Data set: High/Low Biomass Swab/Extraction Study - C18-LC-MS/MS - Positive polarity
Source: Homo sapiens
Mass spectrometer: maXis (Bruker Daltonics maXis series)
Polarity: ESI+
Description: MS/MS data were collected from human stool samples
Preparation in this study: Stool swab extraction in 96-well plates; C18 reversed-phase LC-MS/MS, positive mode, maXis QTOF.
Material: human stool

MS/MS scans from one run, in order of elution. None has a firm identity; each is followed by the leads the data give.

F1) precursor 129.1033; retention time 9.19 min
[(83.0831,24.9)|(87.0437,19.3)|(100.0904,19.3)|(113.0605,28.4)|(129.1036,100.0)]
Best ion formula, uncertain: C6H13N2O+. A better scan would help confirm this.

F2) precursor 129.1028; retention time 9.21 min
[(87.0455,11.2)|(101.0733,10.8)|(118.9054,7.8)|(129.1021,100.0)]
Best ion formula, uncertain: C6H13N2O+. A better scan would help confirm this.

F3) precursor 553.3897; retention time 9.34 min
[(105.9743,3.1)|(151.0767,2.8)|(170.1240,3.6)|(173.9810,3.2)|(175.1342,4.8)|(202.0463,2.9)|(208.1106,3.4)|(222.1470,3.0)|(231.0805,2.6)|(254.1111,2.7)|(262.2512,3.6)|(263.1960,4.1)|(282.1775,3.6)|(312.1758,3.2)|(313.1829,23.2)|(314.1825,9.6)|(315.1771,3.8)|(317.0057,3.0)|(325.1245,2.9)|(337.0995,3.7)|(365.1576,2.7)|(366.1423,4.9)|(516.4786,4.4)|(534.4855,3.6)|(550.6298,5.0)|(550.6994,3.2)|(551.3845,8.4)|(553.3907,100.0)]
Best ion formula, uncertain: C30H58NaO5S+. Another ion of the same compound would help confirm this.

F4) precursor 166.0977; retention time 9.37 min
[(78.0914,7.4)|(80.9546,6.1)|(82.0243,7.2)|(99.0941,9.3)|(107.0594,11.8) <C6H7N2+ (C2H5NO lost)>|(108.0042,5.7)|(108.0414,11.7)|(121.0765,5.0) <C7H9N2+ (CH3NO lost)>|(121.9554,2.7)|(123.0821,6.3)|(124.0864,59.0) <C6H10N3+ (C2H2O lost)>|(125.0826,6.5)|(148.0879,8.8) <C8H10N3+ (H2O lost)>|(149.0893,9.1)|(149.1063,6.8)|(161.9877,10.9)|(166.0973,100.0) <precursor>]
C8H12N3O+; most likely C8H11N3O as [M+H]+. No structure assigned. A better scan would help confirm this.
Chance of each structure for C8H11N3O [M+H]+: N-(4,6-dimethylpyrimidin-2-yl)acetamide, CC(=O)Nc1nc(C)cc(C)n1 0.10; something else 0.90

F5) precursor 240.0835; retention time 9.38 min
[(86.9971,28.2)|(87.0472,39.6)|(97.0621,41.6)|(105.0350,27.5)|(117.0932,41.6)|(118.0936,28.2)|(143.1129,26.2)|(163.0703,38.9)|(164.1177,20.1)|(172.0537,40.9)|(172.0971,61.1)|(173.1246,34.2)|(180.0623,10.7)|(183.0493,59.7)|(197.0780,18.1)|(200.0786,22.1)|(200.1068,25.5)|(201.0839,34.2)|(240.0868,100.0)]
Neutral losses: HNCO to 197.0780, C2H4O2 to 180.0623.

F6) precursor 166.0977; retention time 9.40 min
[(89.9425,4.6)|(107.0559,6.7)|(112.0521,6.6) <C4H6N3O+ (C4H6 lost)>|(124.0881,65.3) <C6H10N3+ (C2H2O lost)>|(125.0829,5.8)|(126.0766,7.2)|(148.0909,3.7)|(149.0737,4.9)|(150.0499,6.1)|(166.0988,100.0) <precursor>]
Best ion formula, uncertain: C8H12N3O+.
Chance of each structure for C8H11N3O [M+H]+: N-(2,4-diaminophenyl)acetamide, CC(=O)Nc1ccc(N)cc1N 0.16; CC(=O)Nc1nc(N)ccc1C (in silico) 0.03; CC(=O)Nc1cc(C)cc(N)n1 (in silico) 0.03; something else 0.78

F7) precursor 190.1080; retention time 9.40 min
[(87.0439,59.7) <C4H7O2+>|(88.0761,20.5) <C4H10NO+>|(110.0929,13.9)|(130.0627,12.5)|(130.0869,64.3) <C6H12NO2+ (C2H4O2 lost)>|(131.0873,20.1)|(135.0688,19.8)|(136.9865,9.4)|(139.8801,16.7)|(148.0836,18.4)|(149.0287,16.7)|(149.0870,21.2)|(171.0929,16.7)|(172.0826,16.0)|(173.0934,10.1)|(179.0156,12.8)|(190.1069,100.0) <precursor>]
Best ion formula, uncertain: C8H16NO4+.

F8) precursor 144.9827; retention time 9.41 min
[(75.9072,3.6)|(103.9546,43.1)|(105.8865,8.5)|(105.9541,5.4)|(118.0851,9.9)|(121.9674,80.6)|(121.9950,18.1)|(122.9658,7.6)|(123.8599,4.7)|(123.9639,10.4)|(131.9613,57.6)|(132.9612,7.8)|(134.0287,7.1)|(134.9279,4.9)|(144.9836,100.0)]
Likely iron adduct ion: FeC3H7NO2+.

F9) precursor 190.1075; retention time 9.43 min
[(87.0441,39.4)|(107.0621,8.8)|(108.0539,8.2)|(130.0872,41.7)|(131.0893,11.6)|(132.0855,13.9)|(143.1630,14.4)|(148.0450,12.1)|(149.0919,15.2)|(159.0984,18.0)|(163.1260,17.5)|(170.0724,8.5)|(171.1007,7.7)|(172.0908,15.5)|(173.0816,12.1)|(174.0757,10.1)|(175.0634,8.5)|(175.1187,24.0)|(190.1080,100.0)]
Best ion formula, uncertain: C8H16NO4+.

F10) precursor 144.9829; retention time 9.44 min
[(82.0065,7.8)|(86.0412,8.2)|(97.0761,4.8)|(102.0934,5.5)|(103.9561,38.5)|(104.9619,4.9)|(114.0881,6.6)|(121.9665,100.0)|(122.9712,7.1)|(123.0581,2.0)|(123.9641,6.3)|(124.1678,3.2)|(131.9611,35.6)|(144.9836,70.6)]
Likely iron adduct ion: FeC3H7NO2+. A better scan would help confirm this.

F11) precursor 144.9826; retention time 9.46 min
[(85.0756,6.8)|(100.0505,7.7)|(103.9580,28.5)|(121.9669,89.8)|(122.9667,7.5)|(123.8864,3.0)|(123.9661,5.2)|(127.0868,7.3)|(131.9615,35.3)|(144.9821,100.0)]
Likely iron adduct ion: FeC3H7NO2+. A better scan would help confirm this.

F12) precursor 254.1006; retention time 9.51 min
[(80.9565,2.6)|(87.0437,14.4) <C4H7O2+>|(102.0611,3.0)|(112.0416,4.4)|(112.0752,2.9)|(112.0942,4.6)|(113.0624,4.0)|(115.0712,2.6)|(124.8643,2.8)|(141.1363,3.4)|(158.0819,3.0)|(171.0773,2.6)|(172.0970,100.0) <C8H14NO3+ (C2H3NaO2 lost)>|(172.1266,2.8)|(172.1845,3.4)|(173.1010,7.9)|(173.8659,3.9)|(184.8896,3.8)|(186.1158,3.7)|(194.0837,11.0)|(195.0815,3.2)|(196.0799,2.9)|(214.1166,2.9)|(237.2140,3.4)|(239.1465,4.8)|(244.0700,2.6)|(252.1337,3.7)|(254.0999,81.3) <precursor>]
[M+Na]+ of C10H17NO5; best candidate, uncertain: 2-[acetyl(2-acetyloxyethyl)amino]ethyl acetate, CC(=O)OCCN(CCOC(C)=O)C(C)=O. Class: Carboxylic acids and derivatives. A better scan would help confirm this.
Chance of each structure for C10H17NO5 [M+Na]+: 2-[acetyl(2-acetyloxyethyl)amino]ethyl acetate, CC(=O)OCCN(CCOC(C)=O)C(C)=O 0.54; something else 0.46

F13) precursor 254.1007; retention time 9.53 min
[(80.9476,3.9)|(86.0629,4.7)|(87.0446,9.2) <C4H7O2+>|(88.0476,5.2)|(101.0593,3.8)|(112.0780,4.3)|(123.8732,6.7)|(127.0891,3.7)|(129.1008,3.5)|(133.0791,4.3)|(136.1663,4.2)|(150.1936,7.1)|(152.0658,2.9)|(153.0875,4.4) <C7H14NaO2+>|(163.0804,3.4)|(166.0312,3.7)|(172.0971,100.0) <C8H14NO3+ (C2H3NaO2 lost)>|(172.1412,4.0)|(173.1017,9.6)|(173.1300,7.2)|(185.8876,3.4)|(186.1124,4.3) <C9H16NO3+ (CHNaO2 lost)>|(187.1230,3.1)|(194.0780,16.6) <C8H13NNaO3+ (C2H4O2 lost)>|(194.1009,6.2) <C7H16NO5+ (C3HNa lost)>|(224.1134,3.6)|(239.1451,3.3)|(254.0999,99.5) <precursor>]
[M+Na]+ of C10H17NO5; best candidate, uncertain: 2-[acetyl(2-acetyloxyethyl)amino]ethyl acetate, CC(=O)OCCN(CCOC(C)=O)C(C)=O. Class: Carboxylic acids and derivatives. A better scan would help confirm this.
Chance of each structure for C10H17NO5 [M+Na]+: 2-[acetyl(2-acetyloxyethyl)amino]ethyl acetate, CC(=O)OCCN(CCOC(C)=O)C(C)=O 0.53; something else 0.47

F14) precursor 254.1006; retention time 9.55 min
[(87.0434,16.6) <C4H7O2+>|(88.0481,3.7)|(89.0547,3.6)|(102.9589,2.4)|(105.0310,3.9)|(112.0752,3.4)|(113.0561,2.7)|(115.0520,2.4)|(147.1174,2.9)|(158.0794,3.3)|(170.0646,2.5)|(172.0982,100.0) <C8H14NO3+ (C2H3NaO2 lost)>|(173.0983,12.5)|(184.9805,2.3)|(186.1117,2.9)|(193.1348,2.5)|(194.0775,9.1) <C8H13NNaO3+ (C2H4O2 lost)>|(194.1120,3.5)|(195.1320,2.8)|(196.1164,2.9)|(211.1103,2.3)|(217.0797,4.3)|(218.1179,4.9)|(219.1203,2.7)|(222.0288,2.3)|(239.1009,3.0)|(239.1562,3.8)|(254.1011,76.5) <precursor>]
C10H17NNaO5+; most likely C10H17NO5 as [M+Na]+. No structure assigned. Class: Carboxylic acids and derivatives.
Chance of each structure for C10H17NO5 [M+Na]+: 2-[acetyl(2-acetyloxyethyl)amino]ethyl acetate, CC(=O)OCCN(CCOC(C)=O)C(C)=O 0.42; (2-acetamido-3-acetyloxybutyl) acetate, CC(=O)NC(COC(C)=O)C(C)OC(C)=O 0.04; CC(=O)OCC(COC(C)=O)N(C)C(C)=O (in silico) 0.03; something else 0.51

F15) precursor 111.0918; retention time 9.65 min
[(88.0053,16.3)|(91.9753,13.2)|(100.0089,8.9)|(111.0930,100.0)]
Best ion formula, uncertain: C6H11N2+.

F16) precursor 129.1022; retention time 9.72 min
[(85.0407,12.2) <C3H5N2O+ (C3H8 lost)>|(87.0528,3.9)|(113.0729,8.0)|(129.1036,100.0) <precursor>]
C6H13N2O+; most likely C6H12N2O as [M+H]+. No structure assigned. A better scan would help confirm this.

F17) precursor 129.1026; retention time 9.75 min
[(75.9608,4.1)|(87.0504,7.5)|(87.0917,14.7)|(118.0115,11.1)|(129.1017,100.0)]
C6H13N2O+; most likely C6H12N2O as [M+H]+. No structure assigned.

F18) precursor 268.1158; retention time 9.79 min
[(79.9560,6.0)|(87.0428,17.9) <C4H7O2+>|(101.0557,20.0)|(111.1132,9.6)|(132.9902,8.8)|(134.0815,11.1) <C5H12NO3+>|(151.0719,8.8) <C7H12NaO2+>|(161.0730,7.3)|(172.0615,12.9) <C7H10NO4+ (C4H9NaO lost)>|(172.0971,69.7) <C8H14NO3+ (C3H5NaO2 lost)>|(179.0021,8.8)|(186.1116,60.3)|(187.1178,19.4)|(187.1445,8.6)|(188.1140,7.9)|(191.1201,8.8)|(194.0724,11.1)|(194.0918,7.7)|(195.0819,9.6)|(197.1646,10.2)|(209.1129,9.4)|(220.9043,12.9)|(227.1284,10.8)|(243.7996,10.8)|(249.1478,7.9)|(264.8256,5.8)|(266.0078,8.1)|(268.1160,100.0) <precursor>]
C11H19NNaO5+; most likely C11H19NO5 as [M+Na]+. No structure assigned. Class: Carboxylic acids and derivatives. A better scan would help confirm this.
Chance of each structure for C11H19NO5 [M+Na]+: CCC(=O)OCCN(CCOC(C)=O)C(C)=O (in silico) 0.09; 2-[formyl(2-propanoyloxyethyl)amino]ethyl propanoate, CCC(=O)OCCN(C=O)CCOC(=O)CC 0.08; something else 0.83

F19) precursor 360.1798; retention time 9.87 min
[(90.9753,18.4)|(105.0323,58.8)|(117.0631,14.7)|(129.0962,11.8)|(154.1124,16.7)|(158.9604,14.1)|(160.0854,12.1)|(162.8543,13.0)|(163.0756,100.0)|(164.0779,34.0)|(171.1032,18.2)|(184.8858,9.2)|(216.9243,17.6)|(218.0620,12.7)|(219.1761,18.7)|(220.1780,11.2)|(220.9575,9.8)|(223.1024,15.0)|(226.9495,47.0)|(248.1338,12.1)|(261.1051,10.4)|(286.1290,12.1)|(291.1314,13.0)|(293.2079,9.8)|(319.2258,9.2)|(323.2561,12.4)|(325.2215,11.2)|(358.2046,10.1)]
Best ion formula, uncertain: C20H26NO5+. A better scan would help confirm this. Some main peaks are unassigned, so the spectrum may be mixed.
